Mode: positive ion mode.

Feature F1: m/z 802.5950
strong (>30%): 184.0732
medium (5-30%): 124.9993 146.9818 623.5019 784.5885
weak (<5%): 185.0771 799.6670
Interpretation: Likely formula C44H84NO9P ([M+H]+, ion C44H85NO9P+). Estimated probability 0.90. It comes off at 730 s.
Peak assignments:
m/z 124.9993 C2H6O4P+
m/z 184.0732 C5H15NO4P+

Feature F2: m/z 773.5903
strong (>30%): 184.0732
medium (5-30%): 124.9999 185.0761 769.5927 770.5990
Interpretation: Best ion formula, uncertain: C43H83NO8P+. What was isolated is the M+1 isotope of that ion. Estimated probability 0.51. It comes off at 737 s.

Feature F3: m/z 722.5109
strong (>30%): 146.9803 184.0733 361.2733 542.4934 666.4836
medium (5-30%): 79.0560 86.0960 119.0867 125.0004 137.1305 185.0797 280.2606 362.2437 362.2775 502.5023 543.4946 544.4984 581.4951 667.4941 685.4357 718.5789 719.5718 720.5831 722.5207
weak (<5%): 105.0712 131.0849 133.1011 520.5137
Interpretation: Best ion formula, uncertain: C41H73NO7P+. Estimated probability 0.51. It comes off at 747 s.
Peak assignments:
m/z 86.0960 C5H12N+
m/z 125.0004 C2H6O4P+
m/z 131.0849 C10H11+
m/z 133.1011 C10H13+
m/z 184.0733 C5H15NO4P+
m/z 185.0797 C9H13O4+
m/z 361.2733 C23H37O3+
m/z 362.2437 C18H37NO4P+
m/z 542.4934 C36H64NO2+ loss of C5H9O5P
m/z 666.4836 C38H69NO6P+ loss of C3H4O

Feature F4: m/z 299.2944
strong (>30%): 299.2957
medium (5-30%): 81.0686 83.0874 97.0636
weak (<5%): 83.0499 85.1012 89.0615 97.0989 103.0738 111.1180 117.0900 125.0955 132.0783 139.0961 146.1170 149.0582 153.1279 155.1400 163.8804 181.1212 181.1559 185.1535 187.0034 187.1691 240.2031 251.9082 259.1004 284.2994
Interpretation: Likely formula C19H38O2 ([M+H]+, ion C19H39O2+). It comes off at 748 s.

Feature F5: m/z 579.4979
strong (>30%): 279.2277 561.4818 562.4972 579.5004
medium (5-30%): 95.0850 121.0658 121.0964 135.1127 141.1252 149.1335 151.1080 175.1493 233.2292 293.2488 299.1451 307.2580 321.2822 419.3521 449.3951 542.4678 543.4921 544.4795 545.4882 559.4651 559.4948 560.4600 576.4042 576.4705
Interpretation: Best ion formula, uncertain: C36H67O5+. It comes off at 748 s.

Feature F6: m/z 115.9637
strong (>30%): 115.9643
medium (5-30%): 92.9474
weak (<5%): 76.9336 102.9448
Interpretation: Reads as inorganic or metal-containing ion. This scan alone may not settle the call. Estimated probability 0.77. It comes off at 749 s.

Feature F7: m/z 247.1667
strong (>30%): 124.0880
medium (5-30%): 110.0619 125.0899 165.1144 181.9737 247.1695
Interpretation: Composition C12H19N6+; not identified further. This scan alone may not settle the call. It comes off at 751 s.

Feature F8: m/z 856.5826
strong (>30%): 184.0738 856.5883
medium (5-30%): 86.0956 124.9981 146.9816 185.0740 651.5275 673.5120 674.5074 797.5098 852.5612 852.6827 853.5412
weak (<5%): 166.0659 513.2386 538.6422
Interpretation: Likely formula C50H82NO8P ([M+H]+, ion C50H83NO8P+). Class: Glycerophospholipids. This scan alone may not settle the call. Estimated probability 0.79. It comes off at 751 s.
Peak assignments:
m/z 86.0956 C5H12N+
m/z 184.0738 C5H15NO4P+
m/z 513.2386 C29H38O6P+
m/z 797.5098 C47H74O8P+ loss of C3H9N
m/z 856.5883 C50H83NO8P+ (precursor)

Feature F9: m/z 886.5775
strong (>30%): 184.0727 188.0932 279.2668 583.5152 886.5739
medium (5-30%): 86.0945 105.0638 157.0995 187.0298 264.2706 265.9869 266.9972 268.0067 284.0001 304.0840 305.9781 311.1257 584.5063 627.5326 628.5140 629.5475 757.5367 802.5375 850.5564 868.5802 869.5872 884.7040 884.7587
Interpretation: Mass differences fit 2 H2O to 850.5564. It comes off at 757 s.

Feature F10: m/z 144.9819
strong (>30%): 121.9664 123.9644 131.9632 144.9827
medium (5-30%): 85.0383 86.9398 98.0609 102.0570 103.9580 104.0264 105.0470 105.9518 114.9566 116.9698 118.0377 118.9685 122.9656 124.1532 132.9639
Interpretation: Reads as inorganic or metal-containing ion. Estimated probability 0.80. It comes off at 758 s.

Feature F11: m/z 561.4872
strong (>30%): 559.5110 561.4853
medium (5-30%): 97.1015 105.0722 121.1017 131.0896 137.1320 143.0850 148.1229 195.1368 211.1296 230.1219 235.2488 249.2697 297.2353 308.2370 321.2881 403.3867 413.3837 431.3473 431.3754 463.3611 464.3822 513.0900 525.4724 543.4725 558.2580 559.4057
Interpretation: Best ion formula, uncertain: C36H65O4+. This scan alone may not settle the call. It comes off at 763 s.

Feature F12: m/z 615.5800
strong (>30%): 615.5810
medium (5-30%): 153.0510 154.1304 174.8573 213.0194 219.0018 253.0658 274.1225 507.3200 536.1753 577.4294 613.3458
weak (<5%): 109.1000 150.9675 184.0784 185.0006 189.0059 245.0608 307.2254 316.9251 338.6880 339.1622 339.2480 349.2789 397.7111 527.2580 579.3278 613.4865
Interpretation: Best ion formula, uncertain: C38H76N2NaO2+. This ion alone may not settle the call. It comes off at 763 s.

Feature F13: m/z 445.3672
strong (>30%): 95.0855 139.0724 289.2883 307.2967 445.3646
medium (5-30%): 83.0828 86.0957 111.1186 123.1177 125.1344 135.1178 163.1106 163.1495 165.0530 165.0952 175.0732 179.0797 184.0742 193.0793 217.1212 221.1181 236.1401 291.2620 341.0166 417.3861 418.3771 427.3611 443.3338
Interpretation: Small ions: 95.0855 C7H11+, 86.0957 C5H12N+. It comes off at 765 s.

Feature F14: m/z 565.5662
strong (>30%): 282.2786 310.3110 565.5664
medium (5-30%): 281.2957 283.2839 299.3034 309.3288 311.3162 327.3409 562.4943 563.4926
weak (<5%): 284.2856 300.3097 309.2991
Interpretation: [M+H]+ of C36H72N2O2; probably N-[2-(hexadecanoylamino)ethyl]octadecanamide, CCCCCCCCCCCCCCCCCC(=O)NCCNC(=O)CCCCCCCCCCCCCCC or a near isomer. This scan alone may not settle the call. Estimated probability 0.74. It comes off at 778 s.
Peak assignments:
m/z 281.2957 C18H37N2+
m/z 282.2786 C18H36NO+
m/z 310.3110 C20H40NO+
m/z 565.5664 C36H73N2O2+ (precursor)
Possible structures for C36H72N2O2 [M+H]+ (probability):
N-[2-(hexadecanoylamino)ethyl]octadecanamide, CCCCCCCCCCCCCCCCCC(=O)NCCNC(=O)CCCCCCCCCCCCCCC (74%)
something else (26%)

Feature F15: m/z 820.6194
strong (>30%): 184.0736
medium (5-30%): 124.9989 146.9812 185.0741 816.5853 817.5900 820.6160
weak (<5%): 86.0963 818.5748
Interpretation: A weak lead: PC O-40:6, C48H86NO7P, [M+H]+. This scan alone may not settle the call. Estimated probability 0.68. It comes off at 782 s.
Peak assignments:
m/z 86.0963 C5H12N+
m/z 124.9989 C2H6O4P+
m/z 184.0736 C5H15NO4P+
m/z 820.6160 C48H87NO7P+ (precursor)

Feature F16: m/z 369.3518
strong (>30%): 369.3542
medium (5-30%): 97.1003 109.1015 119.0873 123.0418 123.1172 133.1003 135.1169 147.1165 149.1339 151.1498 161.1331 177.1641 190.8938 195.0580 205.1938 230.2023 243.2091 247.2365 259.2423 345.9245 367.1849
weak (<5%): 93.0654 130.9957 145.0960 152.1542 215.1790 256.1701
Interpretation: Small ions: 147.1165 C11H15+, 135.1169 C10H15+, 123.1172 C9H15+, 109.1015 C8H13+. It comes off at 783 s.

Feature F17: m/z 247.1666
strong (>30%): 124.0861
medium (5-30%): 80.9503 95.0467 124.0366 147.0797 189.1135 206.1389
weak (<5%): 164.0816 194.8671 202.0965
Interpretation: Composition C12H19N6+; not identified further. This scan alone may not settle the call. Estimated probability 0.96. It comes off at 784 s.
Peak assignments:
m/z 124.0861 C6H10N3+ loss of C6H9N3
m/z 189.1135 C10H13N4+ loss of C2H6N2
m/z 206.1389 C10H16N5+ loss of C2H3N

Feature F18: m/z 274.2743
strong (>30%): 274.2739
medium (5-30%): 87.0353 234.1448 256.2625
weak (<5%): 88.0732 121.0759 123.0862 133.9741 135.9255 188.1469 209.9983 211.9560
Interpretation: Composition C16H36NO2+; not identified further. It comes off at 785 s.

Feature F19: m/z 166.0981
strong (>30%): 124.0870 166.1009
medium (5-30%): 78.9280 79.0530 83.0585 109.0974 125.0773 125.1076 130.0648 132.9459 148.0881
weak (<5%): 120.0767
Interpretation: Mass differences fit H2O to 148.0881, C2H2O to 124.0870. Small ions: 124.0870 C6H10N3+. Candidate ion formulas, none certain: C8H12N3O+ (21% of fragment height). It comes off at 789 s.

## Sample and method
Source: Homo sapiens
MS platform: maXis 4G
Preparation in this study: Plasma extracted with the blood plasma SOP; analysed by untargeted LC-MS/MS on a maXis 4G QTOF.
Clinical group: liver cirrhosis
Material: blood plasma
Data set: Nobel twin study blood plasma
